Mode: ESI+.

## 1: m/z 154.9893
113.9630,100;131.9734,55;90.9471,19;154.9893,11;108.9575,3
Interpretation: Reads as inorganic or metal-containing ion. (p = 0.80). It comes off at 301 s.

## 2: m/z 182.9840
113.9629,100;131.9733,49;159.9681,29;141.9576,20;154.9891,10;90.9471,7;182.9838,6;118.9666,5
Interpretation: Reads as inorganic or metal-containing ion. (p = 0.80). It comes off at 302 s.

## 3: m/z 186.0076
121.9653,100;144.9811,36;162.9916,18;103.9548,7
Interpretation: Reads as inorganic or metal-containing ion. (p = 0.80). It comes off at 303 s.

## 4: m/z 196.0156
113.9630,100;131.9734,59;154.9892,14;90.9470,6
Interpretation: Reads as inorganic or metal-containing ion. (p = 0.80). It comes off at 303 s.

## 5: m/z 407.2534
155.0093,100 C3H8O5P+;169.0251,90 C4H10O5P+;112.9991,35 CH6O4P+;98.9836,26 H4O4P+;95.0851,24 C7H11+;109.1003,17 C8H13+;83.0851,16 C6H11+;81.0698,16 C6H9+;97.1009,15 C7H13+;85.1011,8 C6H13+;123.1165,7 C9H15+;137.1318,5 C10H17+;325.2842,4;221.7941,3;81.0657,3
Interpretation: Likely formula C20H39O6P ([M+H]+, ion C20H40O6P+). This scan alone may not settle the call. (p = 0.76). It comes off at 305 s.
Chance of each structure: CCCCCCCCCCCCCCCC(=O)OCC1COP(=O)(OC)O1 as [M+H]+ (in silico) 0.11 | CCCCCCCCCCCCCCCC(=O)OCC(O)COP(=O)(O)OC as [M+H-H2O]+ 0.06 | something else 0.83

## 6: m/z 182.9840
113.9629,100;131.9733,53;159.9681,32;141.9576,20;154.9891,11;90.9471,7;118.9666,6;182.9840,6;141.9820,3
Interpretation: Reads as inorganic or metal-containing ion. (p = 0.80). It comes off at 307 s.

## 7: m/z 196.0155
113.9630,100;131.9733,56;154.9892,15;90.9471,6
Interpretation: Reads as inorganic or metal-containing ion. (p = 0.80). It comes off at 308 s.

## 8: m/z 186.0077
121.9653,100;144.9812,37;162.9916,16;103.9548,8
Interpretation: Reads as inorganic or metal-containing ion. (p = 0.80). It comes off at 309 s.

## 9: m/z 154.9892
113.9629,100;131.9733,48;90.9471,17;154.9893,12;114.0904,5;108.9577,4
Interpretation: Reads as iron adduct ion (FeC4H7N2O+). (p = 0.92). It comes off at 312 s.

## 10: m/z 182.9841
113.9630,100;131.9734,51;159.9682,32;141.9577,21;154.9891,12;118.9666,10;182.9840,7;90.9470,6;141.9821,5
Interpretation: Reads as inorganic or metal-containing ion. (p = 0.80). It comes off at 313 s.

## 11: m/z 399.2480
199.0715,100 C6H16O5P+;299.1599,40 C12H28O6P+;101.0955,36 C6H13O+;83.0853,29 C6H11+;346.2147,27;98.9838,14 H4O4P+;296.2919,14;143.0091,13 C2H8O5P+;346.7160,11;381.3061,11;337.7090,10;355.2220,9 C16H36O6P+ loss of C2H4O;218.9756,7;357.7209,6;355.7201,6;358.1453,6;213.0047,5;181.1534,5;135.1158,5 C10H15+;92.0486,5;90.9472,4
Interpretation: Likely Tri(butoxyethyl)phosphate, CCCCOCCOP(=O)(OCCOCCCC)OCCOCCCC (C18H39O7P, [M+H]+). (p = 0.90). It comes off at 314 s.
Chance of each structure for C18H39O7P [M+H]+: Tri(butoxyethyl)phosphate, CCCCOCCOP(=O)(OCCOCCCC)OCCOCCCC 0.90 | something else 0.10

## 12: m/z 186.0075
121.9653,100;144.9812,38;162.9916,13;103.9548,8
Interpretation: Reads as inorganic or metal-containing ion. (p = 0.80). It comes off at 315 s.

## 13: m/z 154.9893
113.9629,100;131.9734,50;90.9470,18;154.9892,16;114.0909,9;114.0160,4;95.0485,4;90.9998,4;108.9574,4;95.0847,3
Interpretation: Reads as iron adduct ion (FeC4H7N2O+). (p = 0.92). It comes off at 318 s.

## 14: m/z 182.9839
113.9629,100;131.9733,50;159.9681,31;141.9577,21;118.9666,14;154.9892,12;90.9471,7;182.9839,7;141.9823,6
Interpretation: Reads as inorganic or metal-containing ion. (p = 0.80). It comes off at 318 s.

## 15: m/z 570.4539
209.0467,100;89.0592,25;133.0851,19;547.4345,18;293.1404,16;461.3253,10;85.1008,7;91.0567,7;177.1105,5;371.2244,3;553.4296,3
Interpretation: Composition C29H64NO9+; not identified further. This scan alone may not settle the call. It comes off at 320 s.

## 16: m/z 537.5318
282.2774,100 C18H36NO+;281.2935,31 C18H37N2+;299.3040,21 C18H39N2O+;537.5359,7 precursor
Interpretation: [M+H]+ of C34H68N2O2; probably N-[2-(hexadecanoylamino)ethyl]hexadecanamide, CCCCCCCCCCCCCCCC(=O)NCCNC(=O)CCCCCCCCCCCCCCC or a near isomer. (p = 0.73). It comes off at 321 s.
Chance of each structure for C34H68N2O2 [M+H]+: N-[2-(hexadecanoylamino)ethyl]hexadecanamide, CCCCCCCCCCCCCCCC(=O)NCCNC(=O)CCCCCCCCCCCCCCC 0.73 | 2-hexyl-N-[2-(2-hexyldecanoylamino)ethyl]decanamide, CCCCCCCCC(CCCCCC)C(=O)NCCNC(=O)C(CCCCCC)CCCCCCCC 0.04 | something else 0.23

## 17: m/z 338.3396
338.3402,100 precursor;97.1006,53 C7H13+;83.0851,48 C6H11+;95.0850,34 C7H11+;81.0694,33 C6H9+;321.3112,32;303.3021,29 C22H39+ loss of H2O + NH3;135.1159,26 C10H15+;121.1003,25 C9H13+;149.1311,20 C11H17+;109.1006,20 C8H13+;111.1161,20 C8H15+;85.1009,19 C6H13+;107.0847,18 C8H11+;97.0642,17 C6H9O+;100.0751,17 C5H10NO+;111.0797,15 C7H11O+;123.1160,14 C9H15+;114.0905,12 C6H12NO+;163.1474,10 C12H19+;139.1104,9 C9H15O+;125.0952,9 C8H13O+;137.1314,9 C10H17+;142.1218,8 C8H16NO+;93.0695,8 C7H9+;86.0596,7 C4H8NO+;128.1064,7 C7H14NO+;170.1526,6 C10H20NO+
Interpretation: Likely formula C22H43NO ([M+H]+, ion C22H44NO+). Likely class: Fatty Acyls. (p = 0.97). It comes off at 324 s.

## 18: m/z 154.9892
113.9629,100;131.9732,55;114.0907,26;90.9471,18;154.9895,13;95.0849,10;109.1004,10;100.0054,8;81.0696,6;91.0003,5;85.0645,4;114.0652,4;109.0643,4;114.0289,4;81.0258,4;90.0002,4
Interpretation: Reads as iron adduct ion (FeC4H7N2O+). (p = 0.92). It comes off at 324 s.

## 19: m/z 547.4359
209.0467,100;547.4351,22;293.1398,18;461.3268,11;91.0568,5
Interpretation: Candidate ion formulas, none certain: C31H63O5S+ (86% of fragment height). If right, neutral C31H62O5S, [M+H]+. Assuming C31H63O5S+: peaks explained: 461.3268 C25H49O5S+, 293.1398 C13H25O5S+, 209.0467 C7H13O5S+, 91.0568 C4H11S+. It comes off at 327 s.

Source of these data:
Acquired on: Q Exactive
Run details: run type: pooled QC
Dataset: Bacterized roots 3 (missing samples)
